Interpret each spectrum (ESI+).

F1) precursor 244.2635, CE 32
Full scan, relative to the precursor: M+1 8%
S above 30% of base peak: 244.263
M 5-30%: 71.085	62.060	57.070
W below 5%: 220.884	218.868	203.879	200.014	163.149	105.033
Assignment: C15H34NO+; most likely C15H33NO as [M+H]+. No structure assigned. Retention 994 s.

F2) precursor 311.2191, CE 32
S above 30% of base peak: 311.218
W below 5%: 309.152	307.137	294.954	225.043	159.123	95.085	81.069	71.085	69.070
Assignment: Best ion formula, uncertain: C16H32NaO4+. A better scan would help confirm this. The spectrum may be mixed. Retention 995 s.

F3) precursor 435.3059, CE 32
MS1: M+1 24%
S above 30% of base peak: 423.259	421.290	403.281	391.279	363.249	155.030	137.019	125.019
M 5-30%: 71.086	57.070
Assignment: Neutral losses: CH4O to 403.281. Low-mass fragments fit 71.086 C5H11+, 57.070 C4H9+. Formula candidates: C21H43N2O7+ (77% of fragment height). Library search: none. Retention 995 s.

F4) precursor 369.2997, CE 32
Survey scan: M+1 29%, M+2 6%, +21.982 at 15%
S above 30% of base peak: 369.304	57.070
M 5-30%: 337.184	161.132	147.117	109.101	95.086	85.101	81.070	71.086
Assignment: Formula candidates: C22H41O4+ (80% of fragment height). Top candidate: [M+H]+ of C22H40O4. Assuming C22H41O4+: main product ions: 161.132 C12H17+, 147.117 C11H15+, 109.101 C8H13+, 95.086 C7H11+, 85.101 C6H13+, 81.070 C6H9+, 71.086 C5H11+, 57.070 C4H9+. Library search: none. Retention 996 s.

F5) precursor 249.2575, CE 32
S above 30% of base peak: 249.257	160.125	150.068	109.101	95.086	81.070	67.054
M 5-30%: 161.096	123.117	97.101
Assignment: The ion is C18H33+. (p = 0.98) The spectrum may be mixed. Retention 996 s.
Annotated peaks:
  67.054: C5H7+ loss of C13H26
  81.070: C6H9+ loss of C12H24
  95.086: C7H11+ loss of C11H22
  97.101: C7H13+ loss of C11H20
  109.101: C8H13+ loss of C10H20
  123.117: C9H15+ loss of C9H18
  249.257: C18H33+ (precursor)
Ranked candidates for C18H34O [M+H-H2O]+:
  0.13 octadeca-10,12-dien-9-ol, CCCCCC=CC=CC(O)CCCCCCCC
  0.11 octadeca-9,12-dien-8-ol, CCCCCC=CCC=CC(O)CCCCCCC
  0.11 octadeca-8,10-dien-7-ol, CCCCCCCC=CC=CC(O)CCCCCC
  0.05 octadeca-7,9-dien-6-ol, CCCCCCCCC=CC=CC(O)CCCCC
  0.60 other

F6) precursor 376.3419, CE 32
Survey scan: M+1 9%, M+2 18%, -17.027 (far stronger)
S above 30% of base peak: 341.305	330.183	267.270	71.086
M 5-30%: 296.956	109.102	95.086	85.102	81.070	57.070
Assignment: Likely the lipid MG 18:0 (C21H42O4, [M+NH4]+). (p = 0.80). Retention 996 s.
Annotated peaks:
  57.070: C4H9+
  71.086: C5H11+
  81.070: C6H9+
  85.102: C6H13+
  95.086: C7H11+
  109.102: C8H13+
  341.305: C21H41O3+ loss of H2O + NH3

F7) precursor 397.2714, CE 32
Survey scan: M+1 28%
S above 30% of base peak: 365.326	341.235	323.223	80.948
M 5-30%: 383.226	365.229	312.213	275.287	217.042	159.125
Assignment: The ion is C21H42KO4+. Another ion of the same compound would help confirm this. Some main peaks are unassigned, so the spectrum may be mixed. Retention 996 s.

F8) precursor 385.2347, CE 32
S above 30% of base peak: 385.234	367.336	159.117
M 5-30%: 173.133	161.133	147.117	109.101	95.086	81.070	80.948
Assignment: Best ion formula, uncertain: C22H34NaO4+. (p = 0.74) The spectrum may be mixed. Retention 996 s.
Annotated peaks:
  81.070: C6H9+
  95.086: C7H11+
  109.101: C8H13+
  147.117: C11H15+
  159.117: C12H15+
  161.133: C12H17+
  173.133: C13H17+
  385.234: C22H34NaO4+ (precursor)

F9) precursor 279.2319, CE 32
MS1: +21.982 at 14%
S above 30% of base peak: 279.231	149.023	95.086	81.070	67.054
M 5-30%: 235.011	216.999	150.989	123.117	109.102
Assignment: The ion is C18H31O2+. Retention 997 s.

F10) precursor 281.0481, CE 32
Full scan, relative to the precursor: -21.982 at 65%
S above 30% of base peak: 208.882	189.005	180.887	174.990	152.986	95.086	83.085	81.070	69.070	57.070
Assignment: Reads as inorganic or metal-containing ion. A better scan would help confirm this. (p = 0.78). Retention 997 s.

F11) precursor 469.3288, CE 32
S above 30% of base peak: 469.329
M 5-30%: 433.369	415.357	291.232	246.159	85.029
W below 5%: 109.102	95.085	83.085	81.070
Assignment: The ion is C28H46NaO4+. Another ion of the same compound would help confirm this. (p = 0.95) The spectrum may be mixed. Retention 998 s.
Annotated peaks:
  81.070: C6H9+
  83.085: C6H11+
  85.029: C4H5O2+
  95.085: C7H11+
  291.232: C19H31O2+ loss of C9H15NaO2
  469.329: C28H46NaO4+ (precursor)

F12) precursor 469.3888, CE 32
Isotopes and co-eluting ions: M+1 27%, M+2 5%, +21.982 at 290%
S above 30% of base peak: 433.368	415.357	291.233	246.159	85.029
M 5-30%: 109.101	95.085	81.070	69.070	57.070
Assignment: Neutral losses: 2 H2O to 433.368, 3 H2O to 415.357. Low-mass fragments fit 109.101 C8H13+, 95.085 C7H11+, 85.029 C4H5O2+, 81.070 C6H9+, 69.070 C5H9+, 57.070 C4H9+. No confident formula. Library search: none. Retention 998 s.

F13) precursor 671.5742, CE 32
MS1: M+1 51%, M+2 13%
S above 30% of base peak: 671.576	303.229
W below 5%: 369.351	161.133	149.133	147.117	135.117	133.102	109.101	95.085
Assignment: A weak lead: CE 18:2, C45H76O2, [M+Na]+. (p = 0.57). Retention 998 s.
Annotated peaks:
  95.085: C7H11+
  109.101: C8H13+
  133.102: C10H13+
  135.117: C10H15+
  147.117: C11H15+
  149.133: C11H17+
  161.133: C12H17+
  303.229: C18H32NaO2+
  369.351: C27H45+
  671.576: C45H76NaO2+ (precursor)

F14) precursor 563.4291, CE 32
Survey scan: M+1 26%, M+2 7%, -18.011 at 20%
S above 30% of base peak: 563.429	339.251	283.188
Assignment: Best ion formula, uncertain: C32H60NaO6+. (p = 0.67). Retention 998 s.
Annotated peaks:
  283.188: C14H28NaO4+
  339.251: C18H36NaO4+
  563.429: C32H60NaO6+ (precursor)

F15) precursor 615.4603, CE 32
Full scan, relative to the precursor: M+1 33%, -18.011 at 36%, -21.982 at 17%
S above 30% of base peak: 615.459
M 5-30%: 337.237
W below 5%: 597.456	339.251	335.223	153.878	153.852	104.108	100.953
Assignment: C36H64NaO6+; most likely C36H64O6 as [M+Na]+. No structure assigned. A better scan would help confirm this. (p = 0.73). Retention 998 s.
Annotated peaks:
  337.237: C20H33O4+
  339.251: C18H36NaO4+
  615.459: C36H64NaO6+ (precursor)

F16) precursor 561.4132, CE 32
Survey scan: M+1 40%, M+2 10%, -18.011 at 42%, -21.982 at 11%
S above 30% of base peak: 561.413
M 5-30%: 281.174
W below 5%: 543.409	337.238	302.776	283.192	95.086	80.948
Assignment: Best ion formula, uncertain: C32H58NaO6+. A better scan would help confirm this. (p = 0.70). Retention 998 s.
Annotated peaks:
  95.086: C7H11+
  281.174: C16H25O4+
  337.238: C20H33O4+
  561.413: C32H58NaO6+ (precursor)

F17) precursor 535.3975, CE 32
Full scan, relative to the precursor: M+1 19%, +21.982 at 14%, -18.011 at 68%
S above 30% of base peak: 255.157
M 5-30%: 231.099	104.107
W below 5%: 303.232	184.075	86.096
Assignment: Low-mass fragments fit 104.107 C5H14NO+. Commonly read as 104.107 (choline), though other structures fit. No confident formula. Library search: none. Retention 999 s.

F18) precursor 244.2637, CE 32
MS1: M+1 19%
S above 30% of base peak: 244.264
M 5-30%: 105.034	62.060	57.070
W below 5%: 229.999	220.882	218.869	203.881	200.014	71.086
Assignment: C15H34NO+; most likely C15H33NO as [M+H]+. No structure assigned. Retention 999 s.

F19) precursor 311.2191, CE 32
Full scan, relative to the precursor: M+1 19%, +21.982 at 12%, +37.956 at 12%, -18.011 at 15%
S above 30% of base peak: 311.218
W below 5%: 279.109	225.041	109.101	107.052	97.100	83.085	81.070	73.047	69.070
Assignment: Best ion formula, uncertain: C16H32NaO4+. A better scan would help confirm this. Retention 999 s.

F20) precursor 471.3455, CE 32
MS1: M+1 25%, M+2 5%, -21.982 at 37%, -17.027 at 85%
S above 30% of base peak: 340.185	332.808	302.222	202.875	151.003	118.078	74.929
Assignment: Best ion formula, uncertain: C28H48NaO4+. A better scan would help confirm this. Some main peaks are unassigned, so the spectrum may be mixed. Retention 999 s.

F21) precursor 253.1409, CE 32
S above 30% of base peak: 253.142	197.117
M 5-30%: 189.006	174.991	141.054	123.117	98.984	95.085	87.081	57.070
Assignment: Best ion formula, uncertain: C12H22NaO4+. This spectrum alone may not be enough to confirm it. (p = 0.68) The spectrum may be mixed. Retention 999 s.
Annotated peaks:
  57.070: C4H9+ loss of C8H13NaO4
  87.081: C5H11O+ loss of C7H11NaO3
  95.085: C7H11+ loss of C5H11NaO4
  123.117: C9H15+ loss of C3H7NaO4
  141.054: C7H9O3+ loss of C5H13NaO
  197.117: C11H17O3+ loss of CH5NaO
  253.142: C12H22NaO4+ (precursor)

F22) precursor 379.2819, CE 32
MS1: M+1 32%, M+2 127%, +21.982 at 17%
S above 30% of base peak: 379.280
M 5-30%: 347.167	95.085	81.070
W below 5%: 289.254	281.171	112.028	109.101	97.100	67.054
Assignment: Best ion formula, uncertain: C21H40NaO4+. Another ion of the same compound would help confirm this. (p = 0.77). Retention 1000 s.
Annotated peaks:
  67.054: C5H7+
  81.070: C6H9+
  95.085: C7H11+
  97.100: C7H13+
  109.101: C8H13+
  379.280: C21H40NaO4+ (precursor)

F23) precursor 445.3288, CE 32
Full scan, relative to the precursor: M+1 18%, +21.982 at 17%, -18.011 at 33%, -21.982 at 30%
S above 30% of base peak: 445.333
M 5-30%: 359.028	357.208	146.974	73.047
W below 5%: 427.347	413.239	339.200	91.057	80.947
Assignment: No confident formula. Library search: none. Retention 1000 s.

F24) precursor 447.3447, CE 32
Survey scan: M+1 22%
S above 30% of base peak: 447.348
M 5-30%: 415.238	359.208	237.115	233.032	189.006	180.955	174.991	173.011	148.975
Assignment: No confident formula. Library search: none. Retention 1001 s.

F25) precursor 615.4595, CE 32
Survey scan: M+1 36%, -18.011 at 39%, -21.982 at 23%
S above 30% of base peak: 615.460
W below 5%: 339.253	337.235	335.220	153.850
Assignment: C36H64NaO6+; most likely C36H64O6 as [M+Na]+. No structure assigned. (p = 0.78). Retention 1002 s.
Annotated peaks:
  335.220: C18H32NaO4+
  337.235: C18H34NaO4+
  339.253: C20H35O4+
  615.460: C36H64NaO6+ (precursor)

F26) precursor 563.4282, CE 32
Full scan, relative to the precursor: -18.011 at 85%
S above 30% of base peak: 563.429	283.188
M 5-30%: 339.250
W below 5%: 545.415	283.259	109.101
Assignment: No confident formula. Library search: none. Retention 1002 s.

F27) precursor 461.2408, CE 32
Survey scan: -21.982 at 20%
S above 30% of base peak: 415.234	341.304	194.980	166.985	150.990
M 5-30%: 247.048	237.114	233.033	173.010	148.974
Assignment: Neutral losses: CH2O2 to 415.234. No confident formula. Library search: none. Retention 1002 s.

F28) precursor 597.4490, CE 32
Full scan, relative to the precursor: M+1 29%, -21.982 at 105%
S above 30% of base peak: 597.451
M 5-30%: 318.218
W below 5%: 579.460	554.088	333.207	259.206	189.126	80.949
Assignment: Best ion formula, uncertain: C36H62NaO5+. Another ion of the same compound would help confirm this. (p = 0.76). Retention 1003 s.
Annotated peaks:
  189.126: C11H18NaO+
  259.206: C18H27O+
  333.207: C20H29O4+
  597.451: C36H62NaO5+ (precursor)

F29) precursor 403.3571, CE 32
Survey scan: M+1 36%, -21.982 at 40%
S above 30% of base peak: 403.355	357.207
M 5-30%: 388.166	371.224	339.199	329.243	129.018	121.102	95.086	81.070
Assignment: Low-mass fragments fit 129.018 C5H5O4+, 95.086 C7H11+, 81.070 C6H9+. No confident formula. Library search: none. Retention 1003 s.

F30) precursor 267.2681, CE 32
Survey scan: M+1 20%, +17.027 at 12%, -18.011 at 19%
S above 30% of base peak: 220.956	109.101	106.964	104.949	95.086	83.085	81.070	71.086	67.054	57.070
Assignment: Best ion formula, uncertain: C18H35O+. (p = 0.52). Retention 1004 s.
Annotated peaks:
  57.070: C4H9+
  67.054: C5H7+
  71.086: C5H11+ loss of C13H24O
  81.070: C6H9+ loss of C12H26O
  83.085: C6H11+ loss of C12H24O
  95.086: C7H11+ loss of C11H24O
  109.101: C8H13+ loss of C10H22O

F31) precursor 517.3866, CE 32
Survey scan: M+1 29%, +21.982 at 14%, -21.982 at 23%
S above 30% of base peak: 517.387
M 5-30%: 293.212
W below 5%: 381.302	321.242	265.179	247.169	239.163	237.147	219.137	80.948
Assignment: No confident formula. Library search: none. Retention 1004 s.

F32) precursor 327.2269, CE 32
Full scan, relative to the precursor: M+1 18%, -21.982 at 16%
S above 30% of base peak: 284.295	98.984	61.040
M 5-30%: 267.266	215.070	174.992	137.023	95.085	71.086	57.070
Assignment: Low-mass fragments fit 95.085 C7H11+, 71.086 C5H11+, 57.070 C4H9+. No confident formula. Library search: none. Retention 1004 s.

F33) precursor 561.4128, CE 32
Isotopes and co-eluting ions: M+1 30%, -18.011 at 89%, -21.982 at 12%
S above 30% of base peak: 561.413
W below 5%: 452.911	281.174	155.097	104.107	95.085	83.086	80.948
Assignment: Best ion formula, uncertain: C32H58NaO6+. A better scan would help confirm this. (p = 0.70). Retention 1004 s.
Annotated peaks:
  83.086: C6H11+
  95.085: C7H11+
  281.174: C16H25O4+
  561.413: C32H58NaO6+ (precursor)

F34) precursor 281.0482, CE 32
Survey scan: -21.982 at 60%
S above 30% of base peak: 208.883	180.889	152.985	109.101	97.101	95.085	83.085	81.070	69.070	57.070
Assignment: Reads as inorganic or metal-containing ion. A better scan would help confirm this. (p = 0.78). Retention 1004 s.

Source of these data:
Organism or sample type: Homo sapiens
Acquired on: Thermo Q Exactive HF-X Orbitrap
Run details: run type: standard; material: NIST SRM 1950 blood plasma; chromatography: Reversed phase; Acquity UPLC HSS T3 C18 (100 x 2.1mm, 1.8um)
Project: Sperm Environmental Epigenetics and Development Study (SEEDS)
